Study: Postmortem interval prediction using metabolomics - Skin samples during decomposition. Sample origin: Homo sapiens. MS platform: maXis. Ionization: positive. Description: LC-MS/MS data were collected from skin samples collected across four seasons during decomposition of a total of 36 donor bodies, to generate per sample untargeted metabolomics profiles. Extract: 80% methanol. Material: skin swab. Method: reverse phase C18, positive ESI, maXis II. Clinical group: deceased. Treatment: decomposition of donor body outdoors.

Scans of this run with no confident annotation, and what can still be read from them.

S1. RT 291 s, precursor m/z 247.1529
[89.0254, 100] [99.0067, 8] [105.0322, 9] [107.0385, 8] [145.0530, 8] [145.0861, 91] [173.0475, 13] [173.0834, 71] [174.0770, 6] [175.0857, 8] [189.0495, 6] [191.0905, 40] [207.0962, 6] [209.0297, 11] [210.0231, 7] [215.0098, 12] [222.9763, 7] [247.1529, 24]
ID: Ion formula C12H23O5+; adduct and structure open. This scan alone may not settle the call. Some main peaks are unassigned, so the spectrum may be mixed.

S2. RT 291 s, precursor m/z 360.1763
[105.0323, 26][C7H5O+] [147.0843, 7] [149.0625, 6] [163.0759, 100][C10H11O2+] [164.0756, 10] [165.0584, 6] [171.1027, 6][C9H15O3+] [189.1152, 10] [221.1484, 7] [227.1708, 8] [248.0557, 6][C12H10NO5+] [271.0469, 7] [322.1435, 7] [323.1810, 7] [342.1470, 6] [344.1575, 11] [358.1889, 14] [358.2500, 6]
ID: C20H26NO5+; most likely C20H25NO5 as [M+H]+. No structure assigned. This scan alone may not settle the call. (p = 0.72)

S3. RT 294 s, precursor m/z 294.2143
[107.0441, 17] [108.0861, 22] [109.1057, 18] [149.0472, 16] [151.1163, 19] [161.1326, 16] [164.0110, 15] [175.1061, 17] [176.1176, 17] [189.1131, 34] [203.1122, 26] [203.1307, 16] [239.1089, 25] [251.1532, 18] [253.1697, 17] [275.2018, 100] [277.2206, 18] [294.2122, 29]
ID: Best ion formula, uncertain: C18H29O3+. The selected precursor is its M+1 isotope peak.

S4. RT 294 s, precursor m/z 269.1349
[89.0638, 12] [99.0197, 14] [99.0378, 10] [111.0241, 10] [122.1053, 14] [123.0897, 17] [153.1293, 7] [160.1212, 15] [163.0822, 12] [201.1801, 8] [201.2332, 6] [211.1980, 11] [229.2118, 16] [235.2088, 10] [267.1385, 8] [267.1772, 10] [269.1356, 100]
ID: Ion formula C12H22NaO5+; adduct and structure open. Another ion of the same compound would help confirm this.

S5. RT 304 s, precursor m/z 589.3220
[97.0239, 22] [172.1432, 22] [227.1145, 67][C8H19O7+] [245.1364, 32][C12H21O5+] [261.0959, 28][C11H17O7+] [267.1905, 25] [337.1047, 40] [365.1266, 33] [383.2049, 45][C20H31O7+] [397.2164, 53] [401.2165, 100][C20H33O8+] [402.2068, 23] [411.2116, 27] [415.2324, 60][C21H35O8+] [477.2494, 29][C26H37O8+] [571.3059, 26][C29H47O11+ (H2O lost)] [571.3338, 23] [572.3203, 29]
ID: Best ion formula, uncertain: C29H49O12+.

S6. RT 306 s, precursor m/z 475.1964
[105.0385, 8] [117.0935, 43] [138.0481, 8] [143.0644, 10] [149.0601, 100][C9H9O2+] [150.0588, 14] [171.1318, 13] [193.0880, 43][C11H13O3+] [194.0845, 10] [214.9663, 7] [234.0833, 8] [260.1609, 9] [263.0761, 7][C10H15O8+] [263.1202, 8] [279.2014, 7] [341.1009, 24][C19H17O6+] [342.1137, 7] [438.2888, 7]
ID: C25H31O9+; most likely C25H30O9 as [M+H]+. No structure assigned. Class: Benzene and substituted derivatives. Another ion of the same compound would help confirm this. (p = 0.85)

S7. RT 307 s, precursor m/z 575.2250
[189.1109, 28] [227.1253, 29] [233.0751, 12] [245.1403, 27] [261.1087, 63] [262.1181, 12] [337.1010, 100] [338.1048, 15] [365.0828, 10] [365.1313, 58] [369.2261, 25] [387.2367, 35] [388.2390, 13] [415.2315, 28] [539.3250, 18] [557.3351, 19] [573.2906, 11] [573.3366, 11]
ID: Best ion formula, uncertain: C31H36NaO9+. This scan alone may not settle the call. Some main peaks are unassigned, so the spectrum may be mixed.

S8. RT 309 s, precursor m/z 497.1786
[171.1184, 5][C13H15+] [171.1412, 5] [207.0178, 3] [233.0867, 5] [233.1281, 2] [241.1797, 2] [261.1110, 11] [262.1158, 3] [277.0713, 11] [277.1382, 2][C14H22NaO4+] [317.1009, 3] [347.2140, 3] [363.1826, 2][C20H27O6+] [375.1451, 7] [399.1115, 3][C21H19O8+ (C4H11NaO lost)] [463.0154, 3] [495.1483, 3] [497.1775, 100][C25H30NaO9+ precursor]
ID: C25H30NaO9+; most likely C25H30O9 as [M+Na]+. No structure assigned. Class: Benzene and substituted derivatives. This scan alone may not settle the call. (p = 0.83)

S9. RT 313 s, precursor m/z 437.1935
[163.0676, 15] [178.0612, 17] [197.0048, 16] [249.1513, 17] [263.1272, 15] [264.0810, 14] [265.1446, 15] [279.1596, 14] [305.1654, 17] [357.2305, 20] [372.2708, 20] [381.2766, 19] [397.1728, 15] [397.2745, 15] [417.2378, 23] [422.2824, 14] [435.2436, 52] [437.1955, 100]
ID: Best ion formula, uncertain: C24H30NaO6+. Another ion of the same compound would help confirm this. Some main peaks are unassigned, so the spectrum may be mixed.

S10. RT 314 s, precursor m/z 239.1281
[95.0854, 4][C7H11+] [98.9821, 11] [105.0362, 20] [117.0907, 9][C6H13O2+] [163.0343, 7] [163.0748, 100][C10H11O2+ (C3H8O2 lost)] [164.0824, 10] [173.1030, 5] [221.2054, 4]
ID: C13H19O4+; most likely C13H18O4 as [M+H]+. No structure assigned. Class: Benzene and substituted derivatives. This scan alone may not settle the call. (p = 0.93).
Chance of each structure for C13H18O4 [M+H]+: 0.17 1-(2-hydroxypropoxy)propan-2-yl benzoate, CC(O)COCC(C)OC(=O)c1ccccc1; 0.08 1-(1-hydroxypropan-2-yloxy)propan-2-yl benzoate, CC(CO)OCC(C)OC(=O)c1ccccc1; 0.08 2-(2-hydroxypropoxy)propyl benzoate, CC(O)COC(C)COC(=O)c1ccccc1; 0.05 3-(3-hydroxypropoxy)propyl benzoate, O=C(OCCCOCCCO)c1ccccc1; 0.04 2-(1-hydroxypropan-2-yloxy)propyl benzoate, CC(CO)OC(C)COC(=O)c1ccccc1; 0.58 something else

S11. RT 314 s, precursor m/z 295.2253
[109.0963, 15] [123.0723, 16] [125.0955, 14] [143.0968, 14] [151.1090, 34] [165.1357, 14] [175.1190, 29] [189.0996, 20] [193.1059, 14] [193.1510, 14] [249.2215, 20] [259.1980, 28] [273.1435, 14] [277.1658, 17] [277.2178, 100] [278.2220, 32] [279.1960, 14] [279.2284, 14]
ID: Losses from the precursor: H2O to 277.2178, CH2O2 to 249.2215.

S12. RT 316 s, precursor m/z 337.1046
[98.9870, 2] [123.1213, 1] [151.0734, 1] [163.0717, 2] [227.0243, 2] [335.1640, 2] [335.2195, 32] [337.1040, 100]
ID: Best ion formula, uncertain: C18H18NaO5+. Another ion of the same compound would help confirm this.

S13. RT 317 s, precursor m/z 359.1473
[105.0393, 6] [121.0267, 13][C7H5O2+] [163.0728, 74] [164.0773, 7] [179.0191, 6] [179.0694, 100][C10H11O3+] [180.0738, 8] [281.2141, 7] [357.2232, 4]
ID: C20H23O6+; most likely C20H22O6 as [M+H]+. No structure assigned. This scan alone may not settle the call. (p = 0.72)

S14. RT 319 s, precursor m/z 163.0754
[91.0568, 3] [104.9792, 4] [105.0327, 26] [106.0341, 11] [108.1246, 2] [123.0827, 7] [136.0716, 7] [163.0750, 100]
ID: Ion formula C10H11O2+; adduct and structure open. This scan alone may not settle the call.

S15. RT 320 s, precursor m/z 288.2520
[106.0868, 16][C4H12NO2+] [211.2077, 6][C14H27O+ (C2H7NO2 lost)] [226.1614, 5] [226.2158, 100][C14H28NO+ (C2H6O2 lost)] [227.2130, 9] [288.2519, 73][C16H34NO3+ precursor]
ID: [M+H]+ of C16H33NO3; a weak lead is N-[2-(2-hydroxyethoxy)ethyl]dodecanamide, CCCCCCCCCCCC(=O)NCCOCCO or something close to it. Class: Fatty Acyls. (p = 0.52).
Chance of each structure for C16H33NO3 [M+H]+: 0.52 N-[2-(2-hydroxyethoxy)ethyl]dodecanamide, CCCCCCCCCCCC(=O)NCCOCCO; 0.48 something else

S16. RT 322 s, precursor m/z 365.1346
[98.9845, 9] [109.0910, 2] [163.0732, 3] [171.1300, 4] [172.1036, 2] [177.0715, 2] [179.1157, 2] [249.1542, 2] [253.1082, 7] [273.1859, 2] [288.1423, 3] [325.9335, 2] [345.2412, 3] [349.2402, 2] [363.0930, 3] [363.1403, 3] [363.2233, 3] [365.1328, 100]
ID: Ion formula C20H22NaO5+; adduct and structure open. Another ion of the same compound would help confirm this.

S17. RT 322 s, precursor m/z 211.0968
[89.0508, 10] [105.0327, 42][C7H5O+ benzoyl] [106.0396, 9] [131.0918, 8] [135.0790, 9][C9H11O+ (C2H4O3 lost)] [146.9891, 7] [149.0607, 100][C9H9O2+ (piece *CCOC(=O)c1ccccc1)] [150.0196, 9] [150.0656, 24] [154.0744, 9] [160.9927, 10] [165.1297, 8] [193.1235, 7] [195.1366, 7] [211.0967, 22][C11H15O4+ precursor]
ID: [M+H]+ of C11H14O4, probably 2-(2-Hydroxyethoxy)ethyl benzoate, O=C(OCCOCCO)c1ccccc1. Class: Benzene and substituted derivatives. This scan alone may not settle the call. (p = 0.77).
Chance of each structure for C11H14O4 [M+H]+: 0.77 2-(2-Hydroxyethoxy)ethyl benzoate, O=C(OCCOCCO)c1ccccc1; 0.23 something else

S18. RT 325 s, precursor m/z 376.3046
[105.0346, 5][C7H5O+] [149.0595, 100][C9H9O2+] [150.0631, 15] [226.2157, 26][C14H28NO+] [227.2205, 4] [376.3041, 8][C20H42NO5+ precursor]
ID: [M+H]+ of C20H41NO5; a weak lead is CCCCCCCCCCCC(=O)NCCOCCOCCOCCO or something close to it. Class: Carboxylic acids and derivatives. This scan alone may not settle the call. (p = 0.59).
Chance of each structure for C20H41NO5 [M+H]+: 0.59 CCCCCCCCCCCC(=O)NCCOCCOCCOCCO; 0.41 something else

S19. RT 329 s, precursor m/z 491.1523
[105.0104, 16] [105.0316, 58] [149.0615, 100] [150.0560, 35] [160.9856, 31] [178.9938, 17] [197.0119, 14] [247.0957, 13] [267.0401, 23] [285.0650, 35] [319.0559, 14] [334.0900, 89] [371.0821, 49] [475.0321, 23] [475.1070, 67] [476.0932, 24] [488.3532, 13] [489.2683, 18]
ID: No annotation.

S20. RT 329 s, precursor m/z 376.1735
[105.0355, 6] [149.0606, 100][C9H9O2+ (piece *CCOC(=O)c1ccccc1)] [150.0634, 16] [163.0758, 5][C10H11O2+] [226.2119, 12] [227.2227, 8]
ID: [M+NH4]+ of C20H22O6, probably Triethylene glycol dibenzoate, O=C(OCCOCCOCCOC(=O)c1ccccc1)c1ccccc1. Class: Benzene and substituted derivatives. This scan alone may not settle the call. (p = 0.90).
Chance of each structure for C20H22O6 [M+NH4]+: 0.90 Triethylene glycol dibenzoate, O=C(OCCOCCOCCOC(=O)c1ccccc1)c1ccccc1; 0.10 something else

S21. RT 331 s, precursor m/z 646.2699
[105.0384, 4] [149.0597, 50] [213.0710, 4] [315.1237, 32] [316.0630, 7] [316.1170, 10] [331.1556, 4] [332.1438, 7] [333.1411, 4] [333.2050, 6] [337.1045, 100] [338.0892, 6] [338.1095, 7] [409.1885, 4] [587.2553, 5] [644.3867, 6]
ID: Candidate ion formulas, none certain: C29H44NO15+ (89% of fragment height).

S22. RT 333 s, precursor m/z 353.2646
[95.0786, 7] [109.1056, 8] [135.1206, 8] [149.0497, 8] [163.1447, 16] [173.1381, 7] [177.1658, 7][C13H21+] [178.1661, 8] [243.2221, 11] [244.2112, 8] [261.1729, 10] [261.2219, 100][C18H29O+ (C3H8O3 lost)] [262.2280, 37] [279.1996, 8] [310.0656, 8] [317.2390, 7] [337.2460, 8] [353.2651, 41][C21H37O4+ precursor]
ID: C21H37O4+; most likely C21H36O4 as [M+H]+. No structure assigned. This scan alone may not settle the call. (p = 0.83)

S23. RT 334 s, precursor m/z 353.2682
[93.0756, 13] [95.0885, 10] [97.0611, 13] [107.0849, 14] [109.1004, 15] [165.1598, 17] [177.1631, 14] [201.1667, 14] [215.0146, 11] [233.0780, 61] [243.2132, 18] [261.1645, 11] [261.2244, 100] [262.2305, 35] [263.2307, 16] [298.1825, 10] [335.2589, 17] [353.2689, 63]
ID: Ion formula C21H37O4+; adduct and structure open. Some main peaks are unassigned, so the spectrum may be mixed.

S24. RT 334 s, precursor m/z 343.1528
[105.0139, 5] [105.0351, 22][C7H5O+ benzoyl] [125.1336, 4][C9H17+] [149.0603, 5][C9H9O2+ (piece *C(C)OC(=O)c1ccccc1)] [163.0240, 5] [163.0757, 100][C10H11O2+ (piece *CC(C)OC(=O)c1ccccc1)] [164.0797, 11] [193.0472, 5] [282.0865, 4]
ID: [M+H]+ of C20H22O5, probably Di(propylene glycol) dibenzoate, CC(COCC(C)OC(=O)c1ccccc1)OC(=O)c1ccccc1. This scan alone may not settle the call. (p = 0.74).
Chance of each structure for C20H22O5 [M+H]+: 0.74 Di(propylene glycol) dibenzoate, CC(COCC(C)OC(=O)c1ccccc1)OC(=O)c1ccccc1; 0.05 3-(3-benzoyloxypropoxy)propyl benzoate, O=C(OCCCOCCCOC(=O)c1ccccc1)c1ccccc1; 0.05 2-(2-benzoyloxypropoxy)propyl benzoate, CC(COC(=O)c1ccccc1)OCC(C)OC(=O)c1ccccc1; 0.16 something else

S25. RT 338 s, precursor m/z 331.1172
[105.0313, 14] [121.0278, 9][C7H5O2+] [133.0823, 10] [135.0668, 8][C5H11O4+] [149.0218, 8][C8H5O3+] [149.0608, 100][C9H9O2+] [150.0627, 13] [165.0049, 10] [165.0384, 9][C5H9O6+] [165.0577, 8] [178.0929, 8] [189.1652, 7] [199.1564, 10] [226.2179, 14] [294.2008, 7] [308.2060, 13] [315.1097, 7] [327.2053, 8]
ID: C18H19O6+; most likely C18H18O6 as [M+H]+. No structure assigned. Class: Benzene and substituted derivatives. This scan alone may not settle the call. (p = 0.92).
Chance of each structure for C18H18O6 [M+H]+: 0.07 O=C(OCCOCCOC(=O)c1ccc(O)cc1)c1ccccc1 (in silico); 0.04 O=C(OCCOCCOC(=O)c1ccccc1O)c1ccccc1 (in silico); 0.89 something else
